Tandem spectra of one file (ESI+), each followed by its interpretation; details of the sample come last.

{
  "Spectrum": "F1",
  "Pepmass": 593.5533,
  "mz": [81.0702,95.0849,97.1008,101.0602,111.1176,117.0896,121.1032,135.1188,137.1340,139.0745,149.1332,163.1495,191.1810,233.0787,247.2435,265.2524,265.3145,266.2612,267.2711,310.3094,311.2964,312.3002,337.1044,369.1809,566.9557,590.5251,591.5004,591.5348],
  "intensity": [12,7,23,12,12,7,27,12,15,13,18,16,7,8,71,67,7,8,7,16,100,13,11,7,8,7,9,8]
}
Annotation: Ion formula probably C38H73O4+. A better scan would help confirm this. Elutes at 8.4 min.

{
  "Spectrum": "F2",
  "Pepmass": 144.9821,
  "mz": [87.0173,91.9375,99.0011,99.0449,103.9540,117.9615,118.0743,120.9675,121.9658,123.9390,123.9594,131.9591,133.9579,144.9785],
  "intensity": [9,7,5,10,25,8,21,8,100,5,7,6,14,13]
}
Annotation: Reads as iron adduct ion (FeC3H7NO2+). A better scan would help confirm this. Elutes at 8.3 min.

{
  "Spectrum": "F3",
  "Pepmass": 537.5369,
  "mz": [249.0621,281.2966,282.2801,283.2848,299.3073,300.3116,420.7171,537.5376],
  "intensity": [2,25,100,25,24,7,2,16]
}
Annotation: [M+H]+ of C34H68N2O2; a weak lead is N-[2-(hexadecanoylamino)ethyl]hexadecanamide, CCCCCCCCCCCCCCCC(=O)NCCNC(=O)CCCCCCCCCCCCCCC or something close to it. A better scan would help confirm this. Elutes at 8.5 min.
Annotated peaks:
  282.2801 = C18H36NO+
  537.5376 = C34H69N2O2+ precursor
Chance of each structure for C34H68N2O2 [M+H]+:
  N-[2-(hexadecanoylamino)ethyl]hexadecanamide, CCCCCCCCCCCCCCCC(=O)NCCNC(=O)CCCCCCCCCCCCCCC (0.63)
  something else (0.37)

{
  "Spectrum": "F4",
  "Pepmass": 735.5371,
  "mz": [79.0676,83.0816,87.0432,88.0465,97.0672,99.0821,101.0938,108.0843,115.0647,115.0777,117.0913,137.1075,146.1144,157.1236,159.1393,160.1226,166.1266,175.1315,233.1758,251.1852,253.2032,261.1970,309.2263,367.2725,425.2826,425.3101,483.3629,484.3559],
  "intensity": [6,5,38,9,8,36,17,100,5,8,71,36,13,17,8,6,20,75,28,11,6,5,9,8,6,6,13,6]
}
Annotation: Low-mass fragments fit 137.1075 C8H13N2+, 117.0913 C6H13O2+. Formula: undetermined. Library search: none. Elutes at 8.3 min.

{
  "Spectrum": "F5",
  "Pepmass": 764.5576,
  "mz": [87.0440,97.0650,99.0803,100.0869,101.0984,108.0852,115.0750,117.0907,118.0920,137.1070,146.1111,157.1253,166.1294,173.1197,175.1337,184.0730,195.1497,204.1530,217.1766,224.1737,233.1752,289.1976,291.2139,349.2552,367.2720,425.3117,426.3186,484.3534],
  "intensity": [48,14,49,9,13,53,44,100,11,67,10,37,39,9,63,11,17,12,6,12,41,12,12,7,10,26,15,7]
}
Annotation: Low-mass fragments fit 137.1070 C8H13N2+, 100.0869 C4H10N3+, 99.0803 C6H11O+, 97.0650 C6H9O+, 87.0440 C4H7O2+. Formula: undetermined. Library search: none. Elutes at 8.5 min.

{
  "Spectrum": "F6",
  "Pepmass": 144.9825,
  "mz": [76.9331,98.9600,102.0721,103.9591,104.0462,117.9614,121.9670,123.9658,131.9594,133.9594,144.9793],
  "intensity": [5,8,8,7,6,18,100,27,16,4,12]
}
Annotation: Reads as inorganic or metal-containing ion. A better scan would help confirm this. Elutes at 8.3 min.

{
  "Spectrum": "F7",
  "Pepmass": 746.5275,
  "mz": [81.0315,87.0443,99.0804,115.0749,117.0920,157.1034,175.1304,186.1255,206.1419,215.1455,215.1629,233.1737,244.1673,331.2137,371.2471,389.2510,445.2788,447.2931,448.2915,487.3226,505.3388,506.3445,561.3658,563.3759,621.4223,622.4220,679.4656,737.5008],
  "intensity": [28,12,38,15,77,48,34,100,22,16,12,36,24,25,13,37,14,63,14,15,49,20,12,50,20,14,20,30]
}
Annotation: Low-mass fragments fit 99.0804 C6H11O+, 87.0443 C4H7O2+. Formula: undetermined. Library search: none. Elutes at 8.3 min.

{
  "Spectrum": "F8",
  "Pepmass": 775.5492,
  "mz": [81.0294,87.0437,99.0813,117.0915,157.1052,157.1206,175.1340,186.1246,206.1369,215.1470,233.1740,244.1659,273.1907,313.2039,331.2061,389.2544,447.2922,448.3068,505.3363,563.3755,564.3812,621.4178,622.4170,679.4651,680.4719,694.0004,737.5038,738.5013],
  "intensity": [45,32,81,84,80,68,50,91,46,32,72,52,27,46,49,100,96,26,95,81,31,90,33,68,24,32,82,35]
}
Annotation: Low-mass fragments fit 117.0915 C6H13O2+, 87.0437 C4H7O2+. Formula: undetermined. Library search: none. Elutes at 8.5 min.

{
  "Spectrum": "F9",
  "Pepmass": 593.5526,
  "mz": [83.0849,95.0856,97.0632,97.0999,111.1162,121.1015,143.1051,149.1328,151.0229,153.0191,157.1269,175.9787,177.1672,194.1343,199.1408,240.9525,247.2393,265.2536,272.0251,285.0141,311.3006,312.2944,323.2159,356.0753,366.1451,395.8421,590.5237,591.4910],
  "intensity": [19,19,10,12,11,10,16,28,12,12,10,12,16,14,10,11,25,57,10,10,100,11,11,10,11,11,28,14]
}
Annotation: Ion formula probably C38H73O4+. Some main peaks are unassigned, so the spectrum may be mixed. Elutes at 8.3 min.

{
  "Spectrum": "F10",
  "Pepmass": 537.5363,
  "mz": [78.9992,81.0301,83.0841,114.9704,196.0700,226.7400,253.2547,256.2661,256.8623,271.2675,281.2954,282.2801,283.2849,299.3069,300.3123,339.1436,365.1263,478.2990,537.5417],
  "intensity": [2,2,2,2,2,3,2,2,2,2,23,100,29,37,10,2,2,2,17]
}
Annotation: [M+H]+ of C34H68N2O2; a weak lead is N-[2-(hexadecanoylamino)ethyl]hexadecanamide, CCCCCCCCCCCCCCCC(=O)NCCNC(=O)CCCCCCCCCCCCCCC or something close to it. A better scan would help confirm this. Elutes at 8.4 min.
Annotated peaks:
  281.2954 = C18H37N2+
  282.2801 = C18H36NO+
  299.3069 = C18H39N2O+
  537.5417 = C34H69N2O2+ precursor
Chance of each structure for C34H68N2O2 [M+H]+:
  N-[2-(hexadecanoylamino)ethyl]hexadecanamide, CCCCCCCCCCCCCCCC(=O)NCCNC(=O)CCCCCCCCCCCCCCC (0.63)
  something else (0.37)

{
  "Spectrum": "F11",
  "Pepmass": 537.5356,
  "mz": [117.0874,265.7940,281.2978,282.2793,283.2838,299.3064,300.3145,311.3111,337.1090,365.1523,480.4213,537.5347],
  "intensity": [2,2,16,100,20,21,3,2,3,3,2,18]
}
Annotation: [M+H]+ of C34H68N2O2; a weak lead is N-[2-(hexadecanoylamino)ethyl]hexadecanamide, CCCCCCCCCCCCCCCC(=O)NCCNC(=O)CCCCCCCCCCCCCCC or something close to it. A better scan would help confirm this. Elutes at 8.5 min.
Annotated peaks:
  282.2793 = C18H36NO+
  299.3064 = C18H39N2O+
  537.5347 = C34H69N2O2+ precursor
Chance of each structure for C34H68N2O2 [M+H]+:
  N-[2-(hexadecanoylamino)ethyl]hexadecanamide, CCCCCCCCCCCCCCCC(=O)NCCNC(=O)CCCCCCCCCCCCCCC (0.63)
  something else (0.37)

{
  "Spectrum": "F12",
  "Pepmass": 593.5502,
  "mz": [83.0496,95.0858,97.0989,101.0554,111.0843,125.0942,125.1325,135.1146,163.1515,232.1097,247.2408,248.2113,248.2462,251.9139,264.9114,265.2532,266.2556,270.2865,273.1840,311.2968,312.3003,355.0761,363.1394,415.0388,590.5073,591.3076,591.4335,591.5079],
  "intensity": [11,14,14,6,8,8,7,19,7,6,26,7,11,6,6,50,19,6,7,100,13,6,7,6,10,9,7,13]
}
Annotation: Ion formula probably C38H73O4+. Elutes at 8.4 min.

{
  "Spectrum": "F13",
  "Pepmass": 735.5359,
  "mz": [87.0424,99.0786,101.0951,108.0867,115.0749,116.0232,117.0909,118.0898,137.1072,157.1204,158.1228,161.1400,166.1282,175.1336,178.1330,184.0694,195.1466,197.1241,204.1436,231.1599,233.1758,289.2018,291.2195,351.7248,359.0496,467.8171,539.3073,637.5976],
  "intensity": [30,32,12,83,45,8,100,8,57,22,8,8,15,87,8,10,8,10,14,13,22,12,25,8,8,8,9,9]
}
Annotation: Low-mass fragments fit 161.1400 C6H17N4O+, 137.1072 C8H13N2+, 117.0909 C6H13O2+. Formula: undetermined. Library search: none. Elutes at 8.2 min.

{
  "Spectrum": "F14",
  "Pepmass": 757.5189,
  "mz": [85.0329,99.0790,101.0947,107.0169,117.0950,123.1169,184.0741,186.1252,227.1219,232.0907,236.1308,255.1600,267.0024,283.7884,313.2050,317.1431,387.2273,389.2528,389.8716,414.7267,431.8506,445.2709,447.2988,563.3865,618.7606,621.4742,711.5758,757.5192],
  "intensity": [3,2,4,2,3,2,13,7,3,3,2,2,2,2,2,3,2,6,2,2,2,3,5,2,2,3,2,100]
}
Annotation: Low-mass fragments fit 123.1169 C9H15+. Formula: undetermined. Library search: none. Elutes at 8.2 min.

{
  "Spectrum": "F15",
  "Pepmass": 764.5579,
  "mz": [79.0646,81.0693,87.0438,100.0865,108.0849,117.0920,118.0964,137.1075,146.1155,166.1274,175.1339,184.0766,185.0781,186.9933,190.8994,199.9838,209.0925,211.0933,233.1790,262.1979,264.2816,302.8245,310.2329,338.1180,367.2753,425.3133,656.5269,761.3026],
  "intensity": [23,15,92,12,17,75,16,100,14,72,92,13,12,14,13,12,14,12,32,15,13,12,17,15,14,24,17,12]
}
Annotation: Low-mass fragments fit 137.1075 C8H13N2+, 100.0865 C4H10N3+, 87.0438 C4H7O2+. Formula: undetermined. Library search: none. Elutes at 8.4 min.

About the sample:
Sample origin: Homo sapiens
Acquired on: maXis
Treatment: antibiotic use: <1 week
Material: stool
Clinical group: rotavirus vaccine responder
Extract: 90% ethanol
Cesarean delivery: No
Dataset: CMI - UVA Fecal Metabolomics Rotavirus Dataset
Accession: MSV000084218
